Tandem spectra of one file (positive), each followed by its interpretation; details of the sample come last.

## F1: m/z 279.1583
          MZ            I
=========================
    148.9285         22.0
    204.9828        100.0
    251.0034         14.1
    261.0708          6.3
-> Ion formula probably C16H23O4+. A better scan would help confirm this. Much of the strong signal is not assigned to this ion. Observed at 287 s.

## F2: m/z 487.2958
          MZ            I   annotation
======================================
    319.1088         16.5 C17H20O4P+
    375.1715        100.0 C21H28O4P+
    431.2336         14.0 C25H36O4P+
-> [M+H]+ of C29H43O4P; best candidate, uncertain: CC(C)(C)c1cc2c(c(C(C)(C)C)c1)OP(=O)(O)Oc1c(cc(C(C)(C)C)cc1C(C)(C)C)C2. Likely class: Organic phosphoric acids and derivatives. Observed at 287 s.
Chance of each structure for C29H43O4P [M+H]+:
- CC(C)(C)c1cc2c(c(C(C)(C)C)c1)OP(=O)(O)Oc1c(cc(C(C)(C)C)cc1C(C)(C)C)C2: 0.54
- CC(C)(C)c1ccc2c(C(C)(C)C)c1Cc1c(C(C)(C)C)ccc(c1C(C)(C)C)OP(=O)(O)O2: 0.04
- COP1(=O)Oc2c(cc(C(C)(C)C)cc2C(C)(C)C)-c2cc(C(C)(C)C)cc(C(C)(C)C)c2O1: 0.04
- CC(C)(C)c1cc2c(c(C(C)(C)C)c1)Cc1c(cc(C(C)(C)C)cc1C(C)(C)C)OP(=O)(O)O2: 0.04
- none of these: 0.34

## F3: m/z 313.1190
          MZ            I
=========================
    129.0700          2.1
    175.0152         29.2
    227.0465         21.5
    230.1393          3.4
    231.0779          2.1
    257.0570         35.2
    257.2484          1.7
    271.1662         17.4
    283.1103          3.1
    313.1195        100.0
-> Losses from the precursor: C4H8 to 257.0570. Low-mass fragments fit 129.0700 C10H9+. No confident formula. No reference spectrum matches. Observed at 295 s.

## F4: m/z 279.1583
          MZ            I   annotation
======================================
     95.0847          2.0
    149.0231        100.0    C8H5O3+
-> Likely formula C16H22O4 ([M+H]+, ion C16H23O4+). Likely class: Benzene and substituted derivatives. Observed at 298 s.
Chance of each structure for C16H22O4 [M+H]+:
- Dibutyl phthalate, CCCCOC(=O)c1ccccc1C(=O)OCCCC: 0.30
- Octyl hydrogen phthalate, CCCCCCCCOC(=O)c1ccccc1C(=O)O: 0.05
- Diisobutyl phthalate, CC(C)COC(=O)c1ccccc1C(=O)OCC(C)C: 0.05
- none of these: 0.60

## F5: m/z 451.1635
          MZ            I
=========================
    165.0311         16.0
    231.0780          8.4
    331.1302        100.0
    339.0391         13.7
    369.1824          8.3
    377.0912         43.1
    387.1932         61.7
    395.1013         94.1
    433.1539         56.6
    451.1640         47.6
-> Losses from the precursor: H2O to 433.1539, C4H8 to 395.1013. Candidate ion formulas, none certain: C19H33O8P2+ (score 0.59, explains 100%). Top candidate: [M+H]+ of C19H32O8P2. If C19H33O8P2+: fragment formulas: 433.1539 C19H31O7P2+, 395.1013 C15H25O8P2+, 377.0912 C15H23O7P2+, 369.1824 C19H30O5P+, 339.0391 C11H17O8P2+, 231.0780 C10H16O4P+, 165.0311 C5H10O4P+. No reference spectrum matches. Observed at 303 s.

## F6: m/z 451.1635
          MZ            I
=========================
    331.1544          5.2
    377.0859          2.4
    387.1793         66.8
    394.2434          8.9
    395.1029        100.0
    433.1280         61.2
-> Losses from the precursor: C4H8 to 395.1029. Candidate ion formulas, none certain: C20H27N4O6S+ (score 0.29, explains 78%). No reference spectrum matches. Observed at 303 s.

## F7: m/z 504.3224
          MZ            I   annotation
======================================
    319.1086          6.2 C17H20O4P+
    375.1716        100.0 C21H28O4P+
    431.2337         73.3 C25H36O4P+
    487.2967         20.4 C29H44O4P+
-> Ion formula probably C29H47NO4P+. Observed at 306 s.
Chance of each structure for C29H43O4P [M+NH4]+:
- CC(C)(C)c1cc2c(c(C(C)(C)C)c1)OP(=O)(O)Oc1c(cc(C(C)(C)C)cc1C(C)(C)C)C2: 0.47
- none of these: 0.53

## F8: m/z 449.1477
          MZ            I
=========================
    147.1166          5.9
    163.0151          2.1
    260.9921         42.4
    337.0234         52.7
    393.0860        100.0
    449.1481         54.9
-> Losses from the precursor: C4H8 to 393.0860. Low-mass fragments fit 147.1166 C11H15+. Candidate ion formulas, none certain: C19H31O8P2+ (score 0.47, explains 100%); C24H27NaO5P+ (score 0.12, explains 100%). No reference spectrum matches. Observed at 306 s.

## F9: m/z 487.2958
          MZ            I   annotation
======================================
    319.1089         17.3 C17H20O4P+
    375.1716        100.0 C21H28O4P+
    431.2339         15.6 C25H36O4P+
-> [M+H]+ of C29H43O4P; best candidate, uncertain: CC(C)(C)c1cc2c(c(C(C)(C)C)c1)OP(=O)(O)Oc1c(cc(C(C)(C)C)cc1C(C)(C)C)C2. Likely class: Organic phosphoric acids and derivatives. Observed at 308 s.
Chance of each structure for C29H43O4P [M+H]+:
- CC(C)(C)c1cc2c(c(C(C)(C)C)c1)OP(=O)(O)Oc1c(cc(C(C)(C)C)cc1C(C)(C)C)C2: 0.53
- CC(C)(C)c1ccc2c(C(C)(C)C)c1Cc1c(C(C)(C)C)ccc(c1C(C)(C)C)OP(=O)(O)O2: 0.04
- COP1(=O)Oc2c(cc(C(C)(C)C)cc2C(C)(C)C)-c2cc(C(C)(C)C)cc(C(C)(C)C)c2O1: 0.04
- CC(C)(C)c1cc2c(c(C(C)(C)C)c1)Cc1c(cc(C(C)(C)C)cc1C(C)(C)C)OP(=O)(O)O2: 0.04
- none of these: 0.35

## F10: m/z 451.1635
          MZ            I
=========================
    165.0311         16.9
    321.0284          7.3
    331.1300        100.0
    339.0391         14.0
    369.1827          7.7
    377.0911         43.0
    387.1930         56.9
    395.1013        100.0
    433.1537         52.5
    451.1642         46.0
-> Losses from the precursor: H2O to 433.1537, C4H8 to 395.1013. Candidate ion formulas, none certain: C19H33O8P2+ (score 0.58, explains 100%). Top candidate: [M+H]+ of C19H32O8P2. If C19H33O8P2+: fragments: 433.1537 C19H31O7P2+, 395.1013 C15H25O8P2+, 377.0911 C15H23O7P2+, 369.1827 C19H30O5P+, 339.0391 C11H17O8P2+, 321.0284 C11H15O7P2+, 165.0311 C5H10O4P+. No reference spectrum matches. Observed at 312 s.

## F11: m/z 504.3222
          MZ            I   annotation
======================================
    319.1085          6.8 C17H20O4P+
    375.1717        100.0 C21H28O4P+
    431.2338         72.3 C25H36O4P+
    487.2969         22.1 C29H44O4P+
-> Ion formula probably C29H47NO4P+. Observed at 314 s.
Chance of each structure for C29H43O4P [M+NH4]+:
- CC(C)(C)c1cc2c(c(C(C)(C)C)c1)OP(=O)(O)Oc1c(cc(C(C)(C)C)cc1C(C)(C)C)C2: 0.47
- none of these: 0.53

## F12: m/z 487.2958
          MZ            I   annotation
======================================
    319.1090         16.7 C17H20O4P+
    375.1718        100.0 C21H28O4P+
    431.2339         16.1 C25H36O4P+
-> [M+H]+ of C29H43O4P; best candidate, uncertain: CC(C)(C)c1cc2c(c(C(C)(C)C)c1)OP(=O)(O)Oc1c(cc(C(C)(C)C)cc1C(C)(C)C)C2. Likely class: Organic phosphoric acids and derivatives. Observed at 317 s.
Chance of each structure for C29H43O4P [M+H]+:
- CC(C)(C)c1cc2c(c(C(C)(C)C)c1)OP(=O)(O)Oc1c(cc(C(C)(C)C)cc1C(C)(C)C)C2: 0.53
- CC(C)(C)c1ccc2c(C(C)(C)C)c1Cc1c(C(C)(C)C)ccc(c1C(C)(C)C)OP(=O)(O)O2: 0.04
- COP1(=O)Oc2c(cc(C(C)(C)C)cc2C(C)(C)C)-c2cc(C(C)(C)C)cc(C(C)(C)C)c2O1: 0.04
- CC(C)(C)c1cc2c(c(C(C)(C)C)c1)Cc1c(cc(C(C)(C)C)cc1C(C)(C)C)OP(=O)(O)O2: 0.04
- none of these: 0.35

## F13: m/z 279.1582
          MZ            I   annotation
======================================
    149.0232        100.0    C8H5O3+
-> Likely formula C16H22O4 ([M+H]+, ion C16H23O4+). Likely class: Benzene and substituted derivatives. Observed at 318 s.
Chance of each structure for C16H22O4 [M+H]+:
- Dibutyl phthalate, CCCCOC(=O)c1ccccc1C(=O)OCCCC: 0.27
- Diisobutyl phthalate, CC(C)COC(=O)c1ccccc1C(=O)OCC(C)C: 0.06
- Octyl hydrogen phthalate, CCCCCCCCOC(=O)c1ccccc1C(=O)O: 0.05
- none of these: 0.62

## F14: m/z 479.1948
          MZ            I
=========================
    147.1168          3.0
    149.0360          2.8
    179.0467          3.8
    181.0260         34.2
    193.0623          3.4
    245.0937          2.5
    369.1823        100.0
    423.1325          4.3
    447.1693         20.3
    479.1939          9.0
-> Losses from the precursor: CH4O to 447.1693. Candidate ion formulas, none certain: C21H37O8P2+ (score 0.33, explains 100%). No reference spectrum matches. Observed at 326 s.

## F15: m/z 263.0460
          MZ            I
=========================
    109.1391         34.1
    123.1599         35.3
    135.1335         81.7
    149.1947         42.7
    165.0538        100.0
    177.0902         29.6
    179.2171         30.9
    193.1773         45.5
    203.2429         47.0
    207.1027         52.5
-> No confident formula. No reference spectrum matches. Observed at 330 s.

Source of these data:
Species: Homo sapiens
MS platform: LTQ Velos ETD
Method: LC-MS/MS lipidomics positive mode
Clinical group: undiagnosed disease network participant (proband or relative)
Material: blood plasma
Project: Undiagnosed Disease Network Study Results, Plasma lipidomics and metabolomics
